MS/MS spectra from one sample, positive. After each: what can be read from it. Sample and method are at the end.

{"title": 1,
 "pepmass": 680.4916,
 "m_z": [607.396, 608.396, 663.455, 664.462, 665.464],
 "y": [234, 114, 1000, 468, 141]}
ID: Tentatively Tris(2,4-di-tert-butylphenyl)phosphate, CC(C)(C)c1ccc(OP(=O)(Oc2ccc(C(C)(C)C)cc2C(C)(C)C)Oc2ccc(C(C)(C)C)cc2C(C)(C)C)c(C(C)(C)C)c1 or a related isomer (C42H63O4P, [M+NH4]+). (p = 0.67). Retention time: 0.0 min. Energy setting: 20.
Fragment ions: 607.396 C38H56O4P+ loss of C4H11N; 663.455 C42H64O4P+ loss of NH3
Chance of each structure for C42H63O4P [M+NH4]+: Tris(2,4-di-tert-butylphenyl)phosphate, CC(C)(C)c1ccc(OP(=O)(Oc2ccc(C(C)(C)C)cc2C(C)(C)C)Oc2ccc(C(C)(C)C)cc2C(C)(C)C)c(C(C)(C)C)c1 (0.33); not listed (0.67)

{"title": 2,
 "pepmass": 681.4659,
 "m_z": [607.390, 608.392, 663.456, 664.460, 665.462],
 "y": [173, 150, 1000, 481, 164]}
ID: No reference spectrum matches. Formula candidates: C38H65O10+ (score 0.24, explains 100%). Neutral losses: H2O to 663.456. The spectrum may be mixed. Retention time: 0.2 min. Energy setting: 20.

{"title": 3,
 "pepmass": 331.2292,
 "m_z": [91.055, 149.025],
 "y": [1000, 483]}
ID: Ion formula C21H31O3+; adduct and structure open. (p = 0.95) The spectrum may be mixed. Retention time: 0.4 min. Energy setting: 20.
Fragment ions: 91.055 C7H7+; 149.025 C8H5O3+

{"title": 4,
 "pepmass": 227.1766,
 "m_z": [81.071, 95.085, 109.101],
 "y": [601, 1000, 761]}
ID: Ion formula probably C12H23N2O2+. (p = 0.75). Retention time: 0.5 min. Energy setting: 20.
Fragment ions: 81.071 C6H9+; 95.085 C7H11+; 109.101 C8H13+

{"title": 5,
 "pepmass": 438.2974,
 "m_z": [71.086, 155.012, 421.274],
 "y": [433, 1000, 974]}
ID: Ion formula C21H45NO6P+; adduct and structure open. A better scan would help confirm this. (p = 0.97). Retention time: 1.4 min. Energy setting: 20.
Fragment ions: 71.086 C5H11+; 421.274 C21H42O6P+ loss of NH3
Chance of each structure for C21H41O6P [M+NH4]+: CPA(18:0/0:0), CCCCCCCCCCCCCCCCCC(=O)OCC1COP(=O)(O)O1 (0.41); CCCCCCCC=CCCCCCCCCC1OCC(COP(=O)(O)O)O1 (0.03); not listed (0.56)

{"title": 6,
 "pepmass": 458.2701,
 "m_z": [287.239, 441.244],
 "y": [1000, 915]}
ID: Ion formula probably C21H42NNaO6P+. This ion alone may not settle the call. (p = 0.77). Retention time: 1.4 min. Energy setting: 20.
Fragment ions: 287.239 C20H31O+; 441.244 C21H39NaO6P+ loss of NH3

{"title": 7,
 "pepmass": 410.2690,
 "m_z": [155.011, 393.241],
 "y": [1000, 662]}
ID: Ion formula probably C19H41NO6P+. (p = 0.62). Retention time: 1.4 min. Energy setting: 20.
Fragment ions: 393.241 C19H38O6P+ loss of NH3
Chance of each structure for C19H37O6P [M+NH4]+: CPA(16:0/0:0), CCCCCCCCCCCCCCCC(=O)OCC1COP(=O)(O)O1 (0.37); not listed (0.63)

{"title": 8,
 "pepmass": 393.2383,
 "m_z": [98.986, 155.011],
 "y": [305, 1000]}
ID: Ion formula C19H38O6P+; adduct and structure open. (p = 0.93). Retention time: 1.5 min. Energy setting: 20.
Fragment ions: 98.986 H4O4P+

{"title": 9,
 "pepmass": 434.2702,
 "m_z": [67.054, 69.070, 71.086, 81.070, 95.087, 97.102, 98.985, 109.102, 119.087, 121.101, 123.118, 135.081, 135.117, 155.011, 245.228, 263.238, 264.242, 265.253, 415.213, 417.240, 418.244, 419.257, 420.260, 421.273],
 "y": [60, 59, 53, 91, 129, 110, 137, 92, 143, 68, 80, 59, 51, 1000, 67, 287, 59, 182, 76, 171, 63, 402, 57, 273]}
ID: Ion formula probably C21H41NO6P+. This ion alone may not settle the call. (p = 0.73). Retention time: 1.5 min. Energy setting: 20.
Fragment ions: 67.054 C5H7+; 69.070 C5H9+; 71.086 C5H11+; 81.070 C6H9+; 95.087 C7H11+; 97.102 C7H13+; 98.985 H4O4P+; 109.102 C8H13+; 119.087 C9H11+; 121.101 C9H13+; 123.118 C9H15+; 135.081 C9H11O+; 135.117 C10H15+; 245.228 C18H29+; 263.238 C18H31O+; 265.253 C18H33O+; 417.240 C21H38O6P+ loss of NH3

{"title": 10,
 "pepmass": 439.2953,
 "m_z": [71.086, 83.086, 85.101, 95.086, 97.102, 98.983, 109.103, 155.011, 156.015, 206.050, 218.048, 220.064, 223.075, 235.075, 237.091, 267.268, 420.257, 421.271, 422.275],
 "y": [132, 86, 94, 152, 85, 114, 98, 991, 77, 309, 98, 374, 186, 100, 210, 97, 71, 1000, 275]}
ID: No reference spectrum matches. No formula scored well. Low-mass fragments fit 109.103 C8H13+, 97.102 C7H13+, 85.101 C6H13+, 83.086 C6H11+, 71.086 C5H11+. Retention time: 1.6 min. Energy setting: 20.

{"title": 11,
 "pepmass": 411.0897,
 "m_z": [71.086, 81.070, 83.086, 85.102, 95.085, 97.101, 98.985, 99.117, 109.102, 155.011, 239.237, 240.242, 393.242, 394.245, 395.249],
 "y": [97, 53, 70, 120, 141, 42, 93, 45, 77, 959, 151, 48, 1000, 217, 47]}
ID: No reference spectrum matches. No formula scored well. Low-mass fragments fit 85.102 C6H13+, 83.086 C6H11+, 71.086 C5H11+. The spectrum may be mixed. Retention time: 1.6 min. Energy setting: 20.

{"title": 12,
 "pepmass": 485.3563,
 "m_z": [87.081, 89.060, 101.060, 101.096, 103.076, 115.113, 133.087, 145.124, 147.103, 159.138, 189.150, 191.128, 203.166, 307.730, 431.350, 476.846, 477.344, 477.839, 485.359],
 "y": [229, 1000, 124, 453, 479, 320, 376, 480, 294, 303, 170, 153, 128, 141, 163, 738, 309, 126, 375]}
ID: Reads as multiply charged ion. This ion alone may not settle the call. (p = 0.90). Retention time: 1.8 min. Energy setting: 20.

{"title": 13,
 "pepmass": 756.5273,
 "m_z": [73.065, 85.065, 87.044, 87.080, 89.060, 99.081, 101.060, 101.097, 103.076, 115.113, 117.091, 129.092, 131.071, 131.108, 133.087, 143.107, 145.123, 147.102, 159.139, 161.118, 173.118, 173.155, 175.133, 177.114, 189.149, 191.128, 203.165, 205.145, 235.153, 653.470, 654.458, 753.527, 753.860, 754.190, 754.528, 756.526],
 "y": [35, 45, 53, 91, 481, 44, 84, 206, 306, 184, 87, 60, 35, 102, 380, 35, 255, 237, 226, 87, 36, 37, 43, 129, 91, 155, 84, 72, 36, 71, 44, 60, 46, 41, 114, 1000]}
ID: Reads as multiply charged ion. This ion alone may not settle the call. (p = 0.90) The spectrum may be mixed. Retention time: 2.0 min. Energy setting: 20.

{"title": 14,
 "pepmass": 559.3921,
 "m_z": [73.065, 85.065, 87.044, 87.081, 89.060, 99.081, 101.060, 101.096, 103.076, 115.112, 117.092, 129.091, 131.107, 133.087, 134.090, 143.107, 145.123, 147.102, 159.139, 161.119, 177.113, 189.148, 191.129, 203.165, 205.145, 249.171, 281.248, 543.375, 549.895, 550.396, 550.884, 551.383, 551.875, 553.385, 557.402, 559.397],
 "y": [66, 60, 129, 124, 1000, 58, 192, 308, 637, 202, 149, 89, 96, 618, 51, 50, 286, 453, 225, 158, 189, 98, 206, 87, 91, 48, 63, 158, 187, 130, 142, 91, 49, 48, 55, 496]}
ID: Reads as multiply charged ion. This ion alone may not settle the call. (p = 0.90) The spectrum may be mixed. Retention time: 2.0 min. Energy setting: 20.

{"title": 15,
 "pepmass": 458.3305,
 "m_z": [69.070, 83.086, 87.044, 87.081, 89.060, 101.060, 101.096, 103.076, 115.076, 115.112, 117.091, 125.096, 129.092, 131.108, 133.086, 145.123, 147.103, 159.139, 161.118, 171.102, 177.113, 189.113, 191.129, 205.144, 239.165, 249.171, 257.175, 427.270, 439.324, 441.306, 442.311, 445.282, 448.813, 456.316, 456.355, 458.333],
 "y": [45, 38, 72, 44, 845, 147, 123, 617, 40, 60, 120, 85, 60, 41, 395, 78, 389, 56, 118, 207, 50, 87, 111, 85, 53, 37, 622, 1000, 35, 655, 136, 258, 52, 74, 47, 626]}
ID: Ion formula probably C21H48NO9+. Class: Organooxygen compounds. (p = 0.69). Retention time: 2.1 min. Energy setting: 20.
Fragment ions: 69.070 C5H9+; 87.044 C4H7O2+; 87.081 C5H11O+; 89.060 C4H9O2+; 101.060 C5H9O2+; 101.096 C6H13O+; 103.076 C5H11O2+; 115.112 C7H15O+; 117.091 C6H13O2+; 125.096 C8H13O+; 129.092 C7H13O2+; 131.108 C7H15O2+; 133.086 C6H13O3+; 145.123 C8H17O2+; 147.103 C7H15O3+; 159.139 C9H19O2+; 161.118 C8H17O3+; 171.102 C9H15O3+; 177.113 C8H17O4+; 189.113 C9H17O4+; 191.129 C9H19O4+; 205.144 C10H21O4+; 239.165 C14H23O3+; 441.306 C21H45O9+ loss of NH3; 458.333 precursor
Chance of each structure for C21H44O9 [M+NH4]+: CCCCOCCOCCOCCOCCOCCOCCOCCOCCOC (0.18); not listed (0.82)

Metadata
Organism: Homo sapiens
Instrument: Bruker Impact II QqTOF
Study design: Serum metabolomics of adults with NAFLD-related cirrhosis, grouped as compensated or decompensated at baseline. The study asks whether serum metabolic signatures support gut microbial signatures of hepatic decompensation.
Material: serum
Clinical group: compensated NAFLD-related cirrhosis
Method: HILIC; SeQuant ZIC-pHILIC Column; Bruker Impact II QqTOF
Run details: chromatography: HILIC; SeQuant ZIC-pHILIC Column
Dataset: Cirrhosis-related metabolomics study
